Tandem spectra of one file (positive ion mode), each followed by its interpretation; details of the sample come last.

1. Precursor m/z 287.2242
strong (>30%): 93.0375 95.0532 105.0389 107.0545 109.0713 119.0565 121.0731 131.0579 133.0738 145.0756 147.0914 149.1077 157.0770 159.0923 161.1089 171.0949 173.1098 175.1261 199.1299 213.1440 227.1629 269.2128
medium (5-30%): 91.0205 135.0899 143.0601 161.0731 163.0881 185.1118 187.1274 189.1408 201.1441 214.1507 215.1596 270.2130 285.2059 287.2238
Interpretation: Losses from the precursor: H2O to 269.2128. Fragments with one fitting formula: 149.1077 C9H13N2+, 145.0756 C9H9N2+, 143.0601 C9H7N2+. Retention time: 7.1 min.

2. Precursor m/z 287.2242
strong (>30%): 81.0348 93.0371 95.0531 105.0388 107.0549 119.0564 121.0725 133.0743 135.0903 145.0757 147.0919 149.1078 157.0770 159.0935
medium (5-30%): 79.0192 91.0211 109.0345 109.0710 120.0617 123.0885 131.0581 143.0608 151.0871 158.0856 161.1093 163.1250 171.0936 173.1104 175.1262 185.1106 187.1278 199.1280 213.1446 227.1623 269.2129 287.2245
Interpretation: Losses from the precursor: H2O to 269.2129. Fragments with one fitting formula: 149.1078 C9H13N2+, 145.0757 C9H9N2+, 143.0608 C9H7N2+. Retention time: 7.3 min.

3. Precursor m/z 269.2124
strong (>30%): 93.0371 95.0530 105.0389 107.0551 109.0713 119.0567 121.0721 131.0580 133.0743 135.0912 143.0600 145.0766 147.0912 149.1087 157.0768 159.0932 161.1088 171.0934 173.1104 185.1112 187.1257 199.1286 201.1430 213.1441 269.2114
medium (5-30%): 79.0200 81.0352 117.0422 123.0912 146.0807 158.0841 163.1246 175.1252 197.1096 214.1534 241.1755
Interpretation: Not annotated. Retention time: 7.3 min.

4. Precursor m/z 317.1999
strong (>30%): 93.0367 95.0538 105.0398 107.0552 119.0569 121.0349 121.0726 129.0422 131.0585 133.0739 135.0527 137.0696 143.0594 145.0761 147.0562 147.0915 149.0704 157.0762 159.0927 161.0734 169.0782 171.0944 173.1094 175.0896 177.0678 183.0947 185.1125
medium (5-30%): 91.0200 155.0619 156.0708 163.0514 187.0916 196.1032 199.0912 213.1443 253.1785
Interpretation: Fragments with one fitting formula: 157.0762 C10H9N2+, 145.0761 C9H9N2+. Retention time: 7.1 min.

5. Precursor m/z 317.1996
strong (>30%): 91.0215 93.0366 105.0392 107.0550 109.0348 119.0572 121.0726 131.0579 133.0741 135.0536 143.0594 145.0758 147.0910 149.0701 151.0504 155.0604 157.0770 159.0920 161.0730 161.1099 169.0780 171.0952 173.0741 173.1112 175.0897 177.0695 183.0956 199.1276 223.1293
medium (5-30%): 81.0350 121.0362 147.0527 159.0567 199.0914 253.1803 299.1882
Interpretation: Losses from the precursor: H2O to 299.1882. Fragments with one fitting formula: 145.0758 C9H9N2+. Retention time: 7.1 min.

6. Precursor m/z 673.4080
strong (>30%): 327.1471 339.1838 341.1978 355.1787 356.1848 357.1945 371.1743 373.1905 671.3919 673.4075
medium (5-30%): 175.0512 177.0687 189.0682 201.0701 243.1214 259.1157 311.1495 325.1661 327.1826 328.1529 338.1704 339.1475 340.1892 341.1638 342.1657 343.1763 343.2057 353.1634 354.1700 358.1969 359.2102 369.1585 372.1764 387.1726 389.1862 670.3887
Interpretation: Ion formula probably C40H58NaO7+. This ion alone may not settle the call. Retention time: 7.1 min.

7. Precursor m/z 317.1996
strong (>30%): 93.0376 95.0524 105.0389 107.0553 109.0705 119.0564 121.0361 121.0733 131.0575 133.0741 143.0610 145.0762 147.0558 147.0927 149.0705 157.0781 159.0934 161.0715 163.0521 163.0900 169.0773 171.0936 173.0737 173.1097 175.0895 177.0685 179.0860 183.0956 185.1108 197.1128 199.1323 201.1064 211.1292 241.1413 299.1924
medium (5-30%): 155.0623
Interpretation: Fragments with one fitting formula: 145.0762 C9H9N2+. Retention time: 7.0 min.

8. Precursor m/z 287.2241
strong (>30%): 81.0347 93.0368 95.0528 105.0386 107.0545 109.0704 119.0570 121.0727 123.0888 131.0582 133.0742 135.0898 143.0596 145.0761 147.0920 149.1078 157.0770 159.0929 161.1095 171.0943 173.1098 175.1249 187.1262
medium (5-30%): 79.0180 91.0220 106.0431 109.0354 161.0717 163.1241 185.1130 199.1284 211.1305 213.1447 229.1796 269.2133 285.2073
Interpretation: Losses from the precursor: H2O to 269.2133. Fragments with one fitting formula: 149.1078 C9H13N2+, 145.0761 C9H9N2+, 79.0180 C5H3O+. Retention time: 7.4 min.

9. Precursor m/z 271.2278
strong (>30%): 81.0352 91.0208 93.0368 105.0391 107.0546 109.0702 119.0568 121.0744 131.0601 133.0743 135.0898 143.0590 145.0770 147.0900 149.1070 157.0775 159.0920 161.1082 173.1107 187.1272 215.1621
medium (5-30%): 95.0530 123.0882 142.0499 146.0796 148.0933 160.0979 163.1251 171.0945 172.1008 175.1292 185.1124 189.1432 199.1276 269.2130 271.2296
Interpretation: Unassigned. Retention time: 7.2 min.

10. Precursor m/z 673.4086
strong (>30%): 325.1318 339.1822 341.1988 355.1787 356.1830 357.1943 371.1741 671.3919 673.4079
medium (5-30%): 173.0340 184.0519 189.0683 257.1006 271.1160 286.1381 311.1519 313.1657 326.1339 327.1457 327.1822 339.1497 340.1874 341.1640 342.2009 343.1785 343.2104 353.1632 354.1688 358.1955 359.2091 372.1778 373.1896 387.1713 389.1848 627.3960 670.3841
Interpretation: Ion formula probably C40H58NaO7+. This ion alone may not settle the call. Retention time: 7.1 min.

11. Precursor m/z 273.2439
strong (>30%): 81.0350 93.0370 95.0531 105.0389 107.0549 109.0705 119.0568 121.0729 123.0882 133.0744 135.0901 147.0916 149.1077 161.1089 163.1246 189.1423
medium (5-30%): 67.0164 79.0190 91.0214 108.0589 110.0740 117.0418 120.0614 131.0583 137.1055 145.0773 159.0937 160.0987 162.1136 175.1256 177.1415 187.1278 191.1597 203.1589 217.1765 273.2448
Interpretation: No annotation. Retention time: 7.4 min.

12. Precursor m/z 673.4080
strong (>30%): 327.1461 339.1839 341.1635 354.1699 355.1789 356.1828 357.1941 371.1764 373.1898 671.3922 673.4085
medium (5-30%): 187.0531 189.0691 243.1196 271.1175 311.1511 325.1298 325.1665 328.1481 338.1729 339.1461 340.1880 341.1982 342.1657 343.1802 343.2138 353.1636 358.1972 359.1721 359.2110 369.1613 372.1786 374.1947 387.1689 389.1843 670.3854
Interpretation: Ion formula probably C40H58NaO7+. This ion alone may not settle the call. Retention time: 7.1 min.

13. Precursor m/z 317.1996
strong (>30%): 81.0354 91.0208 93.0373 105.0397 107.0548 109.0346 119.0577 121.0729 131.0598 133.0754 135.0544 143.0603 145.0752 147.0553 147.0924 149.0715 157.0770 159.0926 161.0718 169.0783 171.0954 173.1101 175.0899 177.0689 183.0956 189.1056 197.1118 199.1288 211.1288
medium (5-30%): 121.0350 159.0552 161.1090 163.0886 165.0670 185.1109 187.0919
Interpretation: Fragments with one fitting formula: 143.0603 C9H7N2+. Retention time: 7.1 min.

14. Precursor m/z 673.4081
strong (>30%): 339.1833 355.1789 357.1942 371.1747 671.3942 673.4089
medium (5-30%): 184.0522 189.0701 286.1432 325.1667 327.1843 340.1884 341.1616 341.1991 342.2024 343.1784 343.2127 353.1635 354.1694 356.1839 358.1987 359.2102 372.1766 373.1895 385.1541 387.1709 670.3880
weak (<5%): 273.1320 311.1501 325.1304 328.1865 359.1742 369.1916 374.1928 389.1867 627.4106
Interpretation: Ion formula probably C40H58NaO7+. This ion alone may not settle the call. Retention time: 7.0 min.

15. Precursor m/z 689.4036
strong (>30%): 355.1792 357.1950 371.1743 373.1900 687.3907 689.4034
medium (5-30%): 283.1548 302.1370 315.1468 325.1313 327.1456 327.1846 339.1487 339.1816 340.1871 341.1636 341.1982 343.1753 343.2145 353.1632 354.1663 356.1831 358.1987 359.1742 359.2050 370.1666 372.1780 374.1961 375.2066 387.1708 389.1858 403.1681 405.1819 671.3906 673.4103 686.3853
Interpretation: Ranked ion formulas (unconfirmed): C34H61N2O10S+ (score 0.08, explains 97%). Retention time: 7.1 min.

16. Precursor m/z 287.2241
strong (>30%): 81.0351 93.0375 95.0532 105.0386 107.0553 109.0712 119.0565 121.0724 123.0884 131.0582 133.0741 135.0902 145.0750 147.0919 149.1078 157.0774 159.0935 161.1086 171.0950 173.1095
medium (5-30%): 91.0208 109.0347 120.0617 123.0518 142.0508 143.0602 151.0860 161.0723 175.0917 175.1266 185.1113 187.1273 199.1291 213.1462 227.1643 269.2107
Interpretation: Fragments with one fitting formula: 149.1078 C9H13N2+, 143.0602 C9H7N2+. Retention time: 7.3 min.

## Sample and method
Organism: Sarcophyton trocheliophorum
Acquired on: maXis
Preparation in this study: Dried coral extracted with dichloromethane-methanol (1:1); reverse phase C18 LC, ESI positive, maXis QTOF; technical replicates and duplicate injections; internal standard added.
Sample metadata: material: soft coral crude extract; extract: dichloromethane-methanol (1:1); latitude and longitude as deposited: 7.54 N, 134.47 E; setting: West Channel; method: C18 reverse phase, ESI positive, maXis
Study: Sarcophyton coral samples from Palau
